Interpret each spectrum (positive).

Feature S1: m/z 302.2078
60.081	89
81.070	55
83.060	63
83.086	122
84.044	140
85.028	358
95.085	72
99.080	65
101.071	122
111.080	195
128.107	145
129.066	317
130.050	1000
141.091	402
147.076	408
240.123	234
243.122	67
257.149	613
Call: Low-mass fragments fit 147.076 C5H11N2O3+, 141.091 C8H13O2+, 130.050 C5H8NO3+, 129.066 C5H9N2O2+, 128.107 C7H14NO+, 111.080 C7H11O+, 101.071 C4H9N2O+, 99.080 C6H11O+, 95.085 C7H11+, 85.028 C4H5O2+, 84.044 C4H6NO+, 83.086 C6H11+, 83.060 C4H7N2+, 81.070 C6H9+, 60.081 C3H10N+. Formula: undetermined. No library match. Retention 2.6 min.

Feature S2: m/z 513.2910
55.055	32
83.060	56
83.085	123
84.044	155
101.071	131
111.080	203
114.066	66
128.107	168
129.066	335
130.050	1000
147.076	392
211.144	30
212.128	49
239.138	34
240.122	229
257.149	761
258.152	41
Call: Best ion formula, uncertain: C24H41N4O8+. Retention 2.6 min.
Fragment ions: 83.060: C4H7N2+ | 83.085: C6H11+ | 84.044: C4H6NO+ | 101.071: C4H9N2O+ | 111.080: C7H11O+ | 114.066: C4H8N3O+ | 128.107: C7H14NO+ | 129.066: C5H9N2O2+ | 130.050: C5H8NO3+ | 147.076: C5H11N2O3+ | 212.128: C11H18NO3+ | 240.122: C12H18NO4+ | 257.149: C12H21N2O4+

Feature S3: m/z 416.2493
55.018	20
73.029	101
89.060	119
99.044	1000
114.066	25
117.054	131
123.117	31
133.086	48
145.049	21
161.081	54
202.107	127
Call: C17H38NO10+; most likely C17H34O10 as [M+NH4]+. No structure assigned. Retention 2.6 min.
Chance of each structure for C17H34O10 [M+NH4]+: O=C(O)CCOCCOCCOCCOCCOCCOCCOCCO: 26% | O=C(CCOCCOCCOCCOCCOCCOCCO)OCCO (in silico): 5% | O=C(CCOCCOCCOCCOCCO)OCCOCCOCCO (in silico): 3% | other: 66%
Fragment ions: 73.029: C3H5O2+ | 89.060: C4H9O2+ | 99.044: C5H7O2+ | 117.054: C5H9O3+ | 133.086: C6H13O3+ | 161.081: C7H13O4+ | 202.107: C9H16NO4+

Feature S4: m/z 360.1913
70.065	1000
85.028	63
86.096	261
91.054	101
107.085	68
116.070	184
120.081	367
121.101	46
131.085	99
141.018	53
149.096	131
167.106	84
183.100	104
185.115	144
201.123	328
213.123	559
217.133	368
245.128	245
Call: Likely Phe-Pro-Pro, NC(Cc1ccccc1)C(=O)N1CCCC1C(=O)N1CCCC1C(=O)O or a close isomer (C19H25N3O4, [M+H]+). Retention 2.6 min.
Chance of each structure for C19H25N3O4 [M+H]+: Phe-Pro-Pro, NC(Cc1ccccc1)C(=O)N1CCCC1C(=O)N1CCCC1C(=O)O: 75% | other: 25%
Fragment ions: 70.065: C4H8N+ | 85.028: C4H5O2+ | 86.096: C5H12N+ | 91.054: C7H7+ | 107.085: C8H11+ | 116.070: C5H10NO2+ | 120.081: C8H10N+ | 121.101: C9H13+ | 131.085: C10H11+ | 141.018: C6H5O4+ | 149.096: C10H13O+ | 167.106: C10H15O2+ | 183.100: C8H13N3O2+• | 201.123: C9H17N2O3+ | 213.123: C10H17N2O3+ | 217.133: C13H17N2O+ | 245.128: C14H17N2O2+

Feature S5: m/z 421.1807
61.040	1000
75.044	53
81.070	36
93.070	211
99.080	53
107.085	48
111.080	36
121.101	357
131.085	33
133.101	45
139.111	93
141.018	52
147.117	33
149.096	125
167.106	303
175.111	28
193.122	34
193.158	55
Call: Best ion formula, uncertain: C17H29N2O10+. This ion alone may not settle the call. Retention 2.7 min.
Fragment ions: 75.044: C3H7O2+ | 93.070: C7H9+ | 99.080: C6H11O+ | 107.085: C8H11+ | 121.101: C9H13+ | 133.101: C10H13+ | 139.111: C9H15O+ | 141.018: C6H5O4+ | 149.096: C10H13O+ | 167.106: C10H15O2+ | 193.158: C13H21O+

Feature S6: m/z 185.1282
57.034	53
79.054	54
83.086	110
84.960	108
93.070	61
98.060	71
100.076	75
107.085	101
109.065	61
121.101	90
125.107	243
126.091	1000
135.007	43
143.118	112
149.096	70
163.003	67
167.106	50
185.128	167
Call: C9H17N2O2+; most likely C9H16N2O2 as [M+H]+. No structure assigned. Retention 2.7 min.
Chance of each structure for C9H16N2O2 [M+H]+: N-[3-(2-oxopyrrolidin-1-yl)propyl]acetamide, CC(=O)NCCCN1CCCC1=O: 41% | other: 59%
Fragment ions: 57.034: C3H5O+ | 79.054: C6H7+ | 83.086: C6H11+ | 93.070: C7H9+ (C2H8N2O2 lost) | 98.060: C5H8NO+ (C4H9NO lost) | 100.076: C5H10NO+ (C4H7NO lost) | 107.085: C8H11+ (CH6N2O2 lost) | 109.065: C7H9O+ (C2H8N2O lost) | 125.107: C7H13N2+ (C2H4O2 lost) | 126.091: C7H12NO+ (C2H5NO lost) | 143.118: C7H15N2O+ (C2H2O lost) | 185.128: C9H17N2O2+ (precursor)

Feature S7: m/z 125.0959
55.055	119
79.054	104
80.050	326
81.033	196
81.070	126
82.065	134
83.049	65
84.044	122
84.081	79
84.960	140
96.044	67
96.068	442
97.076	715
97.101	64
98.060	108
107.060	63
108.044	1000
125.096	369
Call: Ion formula C8H13O+; adduct and structure open. Retention 2.7 min.

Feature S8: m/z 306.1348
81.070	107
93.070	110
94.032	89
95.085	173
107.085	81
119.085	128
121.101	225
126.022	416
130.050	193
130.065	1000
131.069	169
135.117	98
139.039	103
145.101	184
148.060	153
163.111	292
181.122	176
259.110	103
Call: Best ion formula, uncertain: C16H21ClN3O+. The call may need more than this one scan. Retention 2.7 min.
Chance of each structure for C16H20ClN3O [M+H]+: CC(=O)NCCCC(C)Nc1ccnc2cc(Cl)ccc12: 15% | other: 85%
Fragment ions: 81.070: C6H9+ | 93.070: C7H9+ | 95.085: C7H11+ | 107.085: C8H11+ | 119.085: C9H11+ | 121.101: C9H13+ | 130.065: C9H8N+ | 135.117: C10H15+ | 145.101: C11H13+ | 163.111: C11H15O+

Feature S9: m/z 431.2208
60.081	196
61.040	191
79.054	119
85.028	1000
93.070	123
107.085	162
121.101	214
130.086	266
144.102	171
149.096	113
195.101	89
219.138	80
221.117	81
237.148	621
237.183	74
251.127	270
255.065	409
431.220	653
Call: Best ion formula, uncertain: C20H35N2O6S+. Retention 2.7 min.
Fragment ions: 60.081: C3H10N+ | 79.054: C6H7+ | 85.028: C4H5O2+ | 93.070: C7H9+ | 107.085: C8H11+ | 121.101: C9H13+ | 130.086: C6H12NO2+ | 144.102: C7H14NO2+ | 149.096: C10H13O+ | 195.101: C11H15O3+ | 219.138: C14H19O2+ | 221.117: C13H17O3+ | 237.148: C14H21O3+ | 251.127: C14H19O4+ | 255.065: C7H15N2O6S+ | 431.220: C20H35N2O6S+ (precursor)

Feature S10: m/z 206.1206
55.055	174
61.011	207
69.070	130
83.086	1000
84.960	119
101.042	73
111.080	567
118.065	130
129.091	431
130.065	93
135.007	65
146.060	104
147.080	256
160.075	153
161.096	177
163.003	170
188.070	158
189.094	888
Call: Best ion formula, uncertain: C9H20NO2S+. Retention 2.7 min.
Fragment ions: 55.055: C4H7+ | 61.011: C2H5S+ | 69.070: C5H9+ | 83.086: C6H11+ | 101.042: C5H9S+ | 111.080: C7H11O+ (C2H9NOS lost) | 129.091: C7H13O2+ (C2H7NS lost) | 189.094: C9H17O2S+ (NH3 lost)

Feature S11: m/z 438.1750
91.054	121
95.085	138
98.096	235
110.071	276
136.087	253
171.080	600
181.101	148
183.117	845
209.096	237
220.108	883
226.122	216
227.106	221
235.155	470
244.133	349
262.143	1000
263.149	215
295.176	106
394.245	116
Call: C21H28NO9+; most likely C21H27NO9 as [M+H]+. No structure assigned. Retention 2.7 min.
Fragment ions: 91.054: C7H7+ | 95.085: C7H11+ | 98.096: C6H12N+ | 171.080: C12H11O+ | 181.101: C14H13+ | 183.117: C14H15+ | 209.096: C15H13O+ | 226.122: C15H16NO+ | 227.106: C15H15O2+ | 244.133: C15H18NO2+ | 262.143: C15H20NO3+

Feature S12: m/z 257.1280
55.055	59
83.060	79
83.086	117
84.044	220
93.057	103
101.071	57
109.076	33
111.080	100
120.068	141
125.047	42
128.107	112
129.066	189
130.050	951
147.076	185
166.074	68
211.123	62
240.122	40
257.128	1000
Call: Best ion formula, uncertain: C15H17N2O2+. Retention 2.7 min.

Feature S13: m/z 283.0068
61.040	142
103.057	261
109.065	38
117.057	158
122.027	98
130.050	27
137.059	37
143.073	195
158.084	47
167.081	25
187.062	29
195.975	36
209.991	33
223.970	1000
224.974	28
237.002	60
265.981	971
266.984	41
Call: [M+H]+ of C11H11BrN2O2; a weak lead is 5-Bromo-tryptophan, NC(Cc1c[nH]c2ccc(Br)cc12)C(=O)O or something close to it. Likely class: Indoles and derivatives. Retention 2.7 min.
Chance of each structure for C11H11BrN2O2 [M+H]+: 5-Bromo-tryptophan, NC(Cc1c[nH]c2ccc(Br)cc12)C(=O)O: 22% | 2-amino-3-(6-bromo-1H-indol-3-yl)propanoic acid, NC(Cc1c[nH]c2cc(Br)ccc12)C(=O)O: 18% | other: 60%
Fragment ions: 117.057: C8H7N+• | 143.073: C10H9N+• | 223.970: C9H7BrNO+ (C2H5NO lost) | 237.002: C10H10BrN2+ (CH2O2 lost) | 265.981: C11H9BrNO2+ (NH3 lost)

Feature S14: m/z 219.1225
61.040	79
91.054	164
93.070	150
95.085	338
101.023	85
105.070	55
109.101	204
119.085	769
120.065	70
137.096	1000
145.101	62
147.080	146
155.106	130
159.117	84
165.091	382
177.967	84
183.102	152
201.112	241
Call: [M+H]+ of C10H18O5; a weak lead is 4-hydroxydecanedioic acid, O=C(O)CCCCCC(O)CCC(=O)O or something close to it. Retention 2.7 min.
Chance of each structure for C10H18O5 [M+H]+: Hydroxysebacic acid, O=C(O)CCCCCCC(O)CC(=O)O: 30% | 4-hydroxydecanedioic acid, O=C(O)CCCCCC(O)CCC(=O)O: 5% | 5-Hydroxysebacate, O=C(O)CCCCC(O)CCCC(=O)O: 5% | 2-Hydroxydecanedioic acid, O=C(O)CCCCCCCC(O)C(=O)O: 3% | other: 57%
Fragment ions: 91.054: C7H7+ | 93.070: C7H9+ | 95.085: C7H11+ | 101.023: C4H5O3+ | 105.070: C8H9+ | 109.101: C8H13+ | 119.085: C9H11+ | 137.096: C9H13O+ (CH6O4 lost) | 147.080: C10H11O+ (H8O4 lost) | 155.106: C9H15O2+ (CH2O2 + H2O lost) | 165.091: C10H13O2+ (3 H2O lost) | 183.102: C10H15O3+ (2 H2O lost) | 201.112: C10H17O4+ (H2O lost)

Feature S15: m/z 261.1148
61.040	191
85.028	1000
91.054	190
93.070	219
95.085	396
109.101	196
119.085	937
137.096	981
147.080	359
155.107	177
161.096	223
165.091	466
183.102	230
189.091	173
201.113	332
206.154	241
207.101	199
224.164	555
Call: Low-mass fragments fit 155.107 C9H15O2+, 137.096 C9H13O+, 119.085 C9H11+, 109.101 C8H13+, 95.085 C7H11+, 93.070 C7H9+, 91.054 C7H7+, 85.028 C4H5O2+. Formula: undetermined. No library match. Retention 2.7 min.

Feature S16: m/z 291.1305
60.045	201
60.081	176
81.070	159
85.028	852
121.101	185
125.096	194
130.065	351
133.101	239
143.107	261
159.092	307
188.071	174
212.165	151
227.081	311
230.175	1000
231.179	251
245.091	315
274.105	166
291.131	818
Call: C13H20N2NaO4+; most likely C13H20N2O4 as [M+Na]+. No structure assigned. This scan alone may not settle the call. Retention 2.7 min.
Fragment ions: 60.045: C2H6NO+ | 60.081: C3H10N+ | 81.070: C6H9+ | 85.028: C4H5O2+ | 121.101: C9H13+ | 125.096: C8H13O+ | 130.065: C9H8N+ | 133.101: C10H13+ | 143.107: C8H15O2+ | 159.092: C10H11N2+ | 188.071: C11H10NO2+ | 274.105: C13H17NNaO4+ (NH3 lost) | 291.131: C13H20N2NaO4+ (precursor)

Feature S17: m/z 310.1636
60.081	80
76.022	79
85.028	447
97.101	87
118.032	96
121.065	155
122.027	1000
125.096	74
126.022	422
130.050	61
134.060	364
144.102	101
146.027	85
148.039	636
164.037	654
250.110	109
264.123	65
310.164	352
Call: Best ion formula, uncertain: C16H24NO5+. This scan alone may not settle the call. Retention 2.7 min.

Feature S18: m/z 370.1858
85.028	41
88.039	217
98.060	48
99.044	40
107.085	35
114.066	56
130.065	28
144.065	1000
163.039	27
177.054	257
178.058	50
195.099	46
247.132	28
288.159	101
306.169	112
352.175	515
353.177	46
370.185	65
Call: C18H28NO7+; most likely C18H27NO7 as [M+H]+. No structure assigned. Retention 2.8 min.
Fragment ions: 85.028: C4H5O2+ | 88.039: C3H6NO2+ | 98.060: C5H8NO+ | 99.044: C5H7O2+ | 144.065: C6H10NO3+ | 177.054: C10H9O3+ | 288.159: C17H22NO3+ (CH6O4 lost) | 306.169: C17H24NO4+ (CH2O2 + H2O lost) | 352.175: C18H26NO6+ (H2O lost) | 370.185: C18H28NO7+ (precursor)

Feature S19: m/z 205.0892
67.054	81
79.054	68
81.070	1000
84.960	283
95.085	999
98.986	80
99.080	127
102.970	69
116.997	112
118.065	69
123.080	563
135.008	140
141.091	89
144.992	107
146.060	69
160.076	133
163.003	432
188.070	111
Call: Best ion formula, uncertain: C9H17O3S+. Retention 2.8 min.
Fragment ions: 67.054: C5H7+ | 79.054: C6H7+ | 81.070: C6H9+ | 95.085: C7H11+ | 99.080: C6H11O+ | 123.080: C8H11O+ (CH6O2S lost) | 141.091: C8H13O2+ (CH4OS lost)

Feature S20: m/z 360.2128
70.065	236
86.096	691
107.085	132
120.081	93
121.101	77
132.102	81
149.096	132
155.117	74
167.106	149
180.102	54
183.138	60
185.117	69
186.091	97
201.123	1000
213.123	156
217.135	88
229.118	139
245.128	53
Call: [M+H]+ of C16H29N3O6; a weak lead is Asp-Ile-Ile, CCC(C)C(NC(=O)C(NC(=O)C(N)CC(=O)O)C(C)CC)C(=O)O or something close to it. Retention 2.8 min.
Fragment ions: 70.065: C4H8N+ | 86.096: C5H12N+ | 107.085: C8H11+ | 120.081: C8H10N+ | 121.101: C9H13+ | 132.102: C6H14NO2+ | 149.096: C10H13O+ | 155.117: C8H15N2O+ | 167.106: C10H15O2+ | 180.102: C10H14NO2+ | 183.138: C11H19O2+ | 185.117: C10H17O3+ | 186.091: C12H12NO+ | 201.123: C9H17N2O3+ | 213.123: C10H17N2O3+ | 229.118: C10H17N2O4+ | 245.128: C14H17N2O2+

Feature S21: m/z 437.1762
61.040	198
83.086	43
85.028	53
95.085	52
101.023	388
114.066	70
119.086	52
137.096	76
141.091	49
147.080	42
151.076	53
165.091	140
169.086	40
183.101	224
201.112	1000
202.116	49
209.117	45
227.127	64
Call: Candidate ion formulas, none certain: C17H29N2O11+, score 0.83. The first would be C17H28N2O11 as [M+H]+. Assuming C17H29N2O11+: peaks explained: 227.127 C12H19O4+, 209.117 C12H17O3+, 201.112 C10H17O4+, 183.101 C10H15O3+, 169.086 C9H13O3+, 165.091 C10H13O2+, 151.076 C9H11O2+, 147.080 C10H11O+, 141.091 C8H13O2+, 137.096 C9H13O+, 119.086 C9H11+, 101.023 C4H5O3+, 95.085 C7H11+, 85.028 C4H5O2+, 83.086 C6H11+. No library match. Retention 2.8 min.

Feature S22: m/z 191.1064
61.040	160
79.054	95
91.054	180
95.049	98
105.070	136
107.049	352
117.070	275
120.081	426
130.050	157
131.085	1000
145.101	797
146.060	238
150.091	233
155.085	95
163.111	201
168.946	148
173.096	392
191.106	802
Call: Neutral losses: H2O to 173.096, CO to 163.111, CH2O2 to 145.101, C2H4O2 to 131.085. Low-mass fragments fit 163.111 C11H15O+, 150.091 C9H12NO+, 145.101 C11H13+, 131.085 C10H11+, 120.081 C8H10N+, 117.070 C9H9+, 107.049 C7H7O+, 105.070 C8H9+, 95.049 C6H7O+, 91.054 C7H7+, 79.054 C6H7+. Formula: undetermined. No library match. Retention 2.8 min.

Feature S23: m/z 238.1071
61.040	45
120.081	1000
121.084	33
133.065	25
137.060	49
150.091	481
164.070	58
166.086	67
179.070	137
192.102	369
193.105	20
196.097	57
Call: C12H16NO4+; most likely C12H15NO4 as [M+H]+. No structure assigned. Likely class: Carboxylic acids and derivatives. Retention 2.8 min.
Chance of each structure for C12H15NO4 [M+H]+: N-lactoyl-phenylalanine, CC(O)C(=O)NC(Cc1ccccc1)C(=O)O: 21% | other: 79%
Fragment ions: 120.081: C8H10N+ | 137.060: C8H9O2+ | 150.091: C9H12NO+ (C3H4O3 lost) | 164.070: C9H10NO2+ (C3H6O2 lost) | 166.086: C9H12NO2+ (C3H4O2 lost) | 179.070: C10H11O3+ (C2H5NO lost) | 192.102: C11H14NO2+ (CH2O2 lost) | 196.097: C10H14NO3+ (C2H2O lost)

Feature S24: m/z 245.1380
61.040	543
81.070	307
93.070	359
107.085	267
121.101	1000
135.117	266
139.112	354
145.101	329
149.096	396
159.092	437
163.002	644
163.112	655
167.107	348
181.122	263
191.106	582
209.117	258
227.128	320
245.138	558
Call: Neutral losses: H2O to 227.128, 2 H2O to 209.117, 3 H2O to 191.106, CH2O2 + H2O to 181.122. Low-mass fragments fit 159.092 C10H11N2+, 139.112 C9H15O+, 135.117 C10H15+, 121.101 C9H13+, 107.085 C8H11+, 93.070 C7H9+, 81.070 C6H9+. Formula: undetermined. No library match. Retention 2.8 min.

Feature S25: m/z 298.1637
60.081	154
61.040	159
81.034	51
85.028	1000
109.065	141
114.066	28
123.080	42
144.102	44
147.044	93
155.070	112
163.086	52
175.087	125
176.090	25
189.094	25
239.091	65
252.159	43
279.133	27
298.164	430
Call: Best ion formula, uncertain: C15H24NO5+. This ion alone may not settle the call. Retention 2.8 min.
Fragment ions: 60.081: C3H10N+ | 81.034: C5H5O+ | 85.028: C4H5O2+ | 109.065: C7H9O+ | 123.080: C8H11O+ | 144.102: C7H14NO2+ | 147.044: C9H7O2+ | 155.070: C8H11O3+ | 239.091: C12H15O5+ (C3H9N lost) | 252.159: C14H22NO3+ (CH2O2 lost) | 298.164: C15H24NO5+ (precursor)

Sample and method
Sample origin: Homo sapiens
Acquired on: Q Exactive
Sample metadata: clinical group: no diabetes, overweight; method: C18 RP-UHPLC, positive mode, Q Exactive; material: urine
Data set: IIN - Seed Urine Data
